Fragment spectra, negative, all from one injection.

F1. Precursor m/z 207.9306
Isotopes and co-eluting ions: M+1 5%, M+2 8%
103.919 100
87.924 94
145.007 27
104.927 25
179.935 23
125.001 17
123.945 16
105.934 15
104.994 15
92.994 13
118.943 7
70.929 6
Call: Likely inorganic or metal-containing ion. Confidence 0.80. tR 309 s. CE 40.

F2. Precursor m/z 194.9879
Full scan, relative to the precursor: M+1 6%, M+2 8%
130.991 100 <C3F5- (CHFO2 lost)>
194.989 11 <C4HF6O2- precursor>
92.928 4
Call: Best ion formula, uncertain: C4HF6O2-. Confidence 0.64. tR 309 s. CE 40.
Possible structures for C4H2F6O2 [M-H]- (probability): 3,3,3-trifluoro-2-(trifluoromethyl)propanoic acid, O=C(O)C(C(F)(F)F)C(F)(F)F 28%; something else 72%

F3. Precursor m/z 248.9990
112.984 100 <C2F3O2->
248.996 24 <C7H3F6O3- precursor>
219.024 22
164.996 8 <C6HF4O- (CH2F2O2 lost)>
145.009 7
185.022 7
144.990 5
208.986 5
118.994 5 <C4HF2O2->
209.007 5
228.991 5 <C7H2F5O3- (HF lost)>
125.003 4
Call: Best ion formula, uncertain: C7H3F6O3-. Another ion of the same compound would help confirm this. Confidence 0.62. The spectrum may be mixed. tR 309 s. CE 40.

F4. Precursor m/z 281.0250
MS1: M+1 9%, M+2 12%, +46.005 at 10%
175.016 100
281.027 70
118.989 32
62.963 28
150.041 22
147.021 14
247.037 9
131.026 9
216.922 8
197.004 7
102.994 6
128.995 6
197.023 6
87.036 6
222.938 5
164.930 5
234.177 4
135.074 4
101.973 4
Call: Candidate ion formulas, none certain: C9H14O6PS- 0.27. tR 310 s. CE 40.

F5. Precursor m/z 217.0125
187.108 100
113.003 76 <C5H2FO2->
130.086 69
152.996 63 <C5HF4O- (CH2O2 + H2O lost)>
87.008 58 <C3H3O3->
133.009 52 <C5H3F2O2- (CH2F2O2 lost)>
217.012 45 <C6H5F4O4- precursor>
153.016 33 <C5H4F3O2- (CHFO2 lost)>
143.118 32
132.990 32 <C5F3O- (CH5FO3 lost)>
176.997 30
196.985 27
128.995 26
197.005 23 <C6H4F3O4- (HF lost)>
146.081 20
68.994 19 <CF3->
146.988 18 <C5HF2O3- (CH4F2O lost)>
65.002 18 <C4HO->
148.984 16 <C5F3O2- (CH5FO2 lost)>
67.999 15
Call: Best ion formula, uncertain: C6H5F4O4-. This scan alone may not settle the call. Confidence 0.78. The spectrum may be mixed. tR 311 s. CE 40.

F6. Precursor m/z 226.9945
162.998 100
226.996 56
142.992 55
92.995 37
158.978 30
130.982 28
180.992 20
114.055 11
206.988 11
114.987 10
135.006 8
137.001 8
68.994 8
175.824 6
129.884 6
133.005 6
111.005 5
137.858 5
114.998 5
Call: Unknown. The spectrum may be mixed. tR 313 s. CE 40.

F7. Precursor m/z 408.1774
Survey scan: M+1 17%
408.177 100 <C19H26N3O7- precursor>
292.166 46
186.123 27 <C8H16N3O2->
78.958 20
293.149 19 <C15H21N2O4->
71.013 17 <C3H3O2->
115.003 16 <C4H3O4->
88.039 15 <C3H6NO2->
221.811 15
132.029 9 <C4H6NO4->
180.065 7 <C9H10NO3->
129.102 6 <C6H13N2O->
390.169 5
275.139 5 <C15H19N2O3->
73.039 5 <C2H5N2O->
317.336 5
214.156 5
106.989 4
128.034 4 <C5H6NO3->
187.105 4
Call: [M-H]- of C19H27N3O7; a weak lead is Tyr-Leu-Asp, CC(C)CC(NC(=O)C(N)Cc1ccc(O)cc1)C(=O)NC(CC(=O)O)C(=O)O or something close to it. Confidence 0.51. tR 313 s. CE 40.

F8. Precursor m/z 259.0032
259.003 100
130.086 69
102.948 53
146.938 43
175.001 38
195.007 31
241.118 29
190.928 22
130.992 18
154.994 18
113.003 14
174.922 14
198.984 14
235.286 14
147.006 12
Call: Best ion formula, uncertain: C6H4F7O3-. The selected precursor is its M+2 isotope peak. The spectrum may be mixed. tR 314 s. CE 40.

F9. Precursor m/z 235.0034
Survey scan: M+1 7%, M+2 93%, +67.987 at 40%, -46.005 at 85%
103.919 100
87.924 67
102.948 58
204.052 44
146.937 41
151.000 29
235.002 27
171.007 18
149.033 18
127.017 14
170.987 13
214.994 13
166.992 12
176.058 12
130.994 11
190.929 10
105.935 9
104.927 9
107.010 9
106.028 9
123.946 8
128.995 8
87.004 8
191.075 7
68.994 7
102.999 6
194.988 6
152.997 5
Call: Composition C6H4F5O4-; not identified further. Some main peaks are unassigned, so the spectrum may be mixed. tR 315 s. CE 40.

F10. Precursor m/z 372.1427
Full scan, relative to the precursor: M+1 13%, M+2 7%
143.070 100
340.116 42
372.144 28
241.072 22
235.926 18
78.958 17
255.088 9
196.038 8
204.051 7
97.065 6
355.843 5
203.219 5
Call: Candidate ion formulas, none certain: C20H22NO6- 0.16. Mass differences fit CH4O to 340.116. tR 315 s. CE 40.

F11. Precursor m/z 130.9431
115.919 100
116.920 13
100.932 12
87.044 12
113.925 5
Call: Likely inorganic or metal-containing ion. Confidence 0.80. The spectrum may be mixed. tR 315 s. CE 40.

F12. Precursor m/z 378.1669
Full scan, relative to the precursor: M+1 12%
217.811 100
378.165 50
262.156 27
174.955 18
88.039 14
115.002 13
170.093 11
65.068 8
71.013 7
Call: Best ion formula, uncertain: C18H24N3O6-. Some main peaks are unassigned, so the spectrum may be mixed. tR 315 s. CE 40.

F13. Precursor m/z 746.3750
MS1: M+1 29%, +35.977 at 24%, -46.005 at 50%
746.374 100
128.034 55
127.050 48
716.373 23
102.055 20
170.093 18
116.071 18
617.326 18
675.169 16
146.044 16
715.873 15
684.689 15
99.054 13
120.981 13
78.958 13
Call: No confident match or formula. tR 316 s. CE 40.

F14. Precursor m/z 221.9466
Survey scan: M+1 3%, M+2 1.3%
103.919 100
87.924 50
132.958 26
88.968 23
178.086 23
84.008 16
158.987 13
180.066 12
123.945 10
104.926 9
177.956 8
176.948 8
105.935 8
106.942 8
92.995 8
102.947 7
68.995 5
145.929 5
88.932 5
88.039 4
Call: Likely inorganic or metal-containing ion. Confidence 0.80. tR 317 s. CE 40.

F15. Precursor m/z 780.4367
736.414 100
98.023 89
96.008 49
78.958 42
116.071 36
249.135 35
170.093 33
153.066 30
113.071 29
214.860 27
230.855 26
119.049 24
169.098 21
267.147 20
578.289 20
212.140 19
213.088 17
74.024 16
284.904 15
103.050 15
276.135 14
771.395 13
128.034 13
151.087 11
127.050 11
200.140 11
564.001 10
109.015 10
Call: Unknown. The spectrum may be mixed. tR 317 s. CE 40.

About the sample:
Sample origin: Edwardsiella tarda
Acquired on: Agilent 6470A
Preparation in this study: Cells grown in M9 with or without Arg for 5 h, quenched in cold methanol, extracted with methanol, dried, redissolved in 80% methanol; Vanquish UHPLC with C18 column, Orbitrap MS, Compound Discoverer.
Treatment: control (no arginine)
Strain: ATCC 15947
Time: 5 h
Medium: M9 minimal medium
Material: Bacterial cells
Dataset: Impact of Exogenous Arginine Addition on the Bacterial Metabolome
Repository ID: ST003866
